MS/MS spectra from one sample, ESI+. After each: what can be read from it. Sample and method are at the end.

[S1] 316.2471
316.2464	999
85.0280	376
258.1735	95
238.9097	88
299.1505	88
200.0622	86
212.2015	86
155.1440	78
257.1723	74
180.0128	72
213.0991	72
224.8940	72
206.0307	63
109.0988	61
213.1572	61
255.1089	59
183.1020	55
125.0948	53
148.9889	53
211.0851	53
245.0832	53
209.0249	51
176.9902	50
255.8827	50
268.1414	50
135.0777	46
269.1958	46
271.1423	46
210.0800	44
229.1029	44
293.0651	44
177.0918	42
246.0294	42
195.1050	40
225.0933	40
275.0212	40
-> Tentative composition C17H34NO4+. RT 6.4 min.

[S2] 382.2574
382.2591	999	precursor
232.1164	632	C10H18NO5+
233.1203	93
119.0836	58
123.0810	41
231.9973	41
290.0546	39
144.0964	38
81.0713	35
337.9941	35
136.1176	32
195.0103	32
300.1459	31
379.2271	31
135.1023	29
230.9678	29
370.6505	28
179.1357	27
266.0732	27
323.1823	27	C18H27O5+ (loss of C3H9N)
363.1129	27
169.0961	25
211.1190	25
301.9780	25
342.6531	25
120.0760	24
145.0446	24
163.0251	24
380.3090	24
186.9619	23
176.8906	22
372.1407	22
201.0034	21
126.9711	20
234.7493	20
95.0483	19
-> Tentative composition C21H36NO5+. This scan alone may not settle the call. (p = 0.89). RT 6.4 min.

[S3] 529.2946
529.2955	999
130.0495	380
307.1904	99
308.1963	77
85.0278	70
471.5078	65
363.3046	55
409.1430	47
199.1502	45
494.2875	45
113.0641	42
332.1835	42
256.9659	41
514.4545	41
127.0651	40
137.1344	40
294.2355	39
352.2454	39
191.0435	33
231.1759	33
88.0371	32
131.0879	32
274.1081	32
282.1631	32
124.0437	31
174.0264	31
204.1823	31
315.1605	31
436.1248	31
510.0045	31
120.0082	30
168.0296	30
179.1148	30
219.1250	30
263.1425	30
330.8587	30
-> Fragments with one fitting formula: 130.0495 C5H8NO3+, 85.0278 C4H5O2+. RT 6.5 min.

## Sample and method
Source: Mus musculus
MS platform: Bruker impact HD (Q-TOF)
Preparation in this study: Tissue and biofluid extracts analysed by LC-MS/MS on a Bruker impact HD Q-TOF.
This injection: time: embryonic day 17.5
Study: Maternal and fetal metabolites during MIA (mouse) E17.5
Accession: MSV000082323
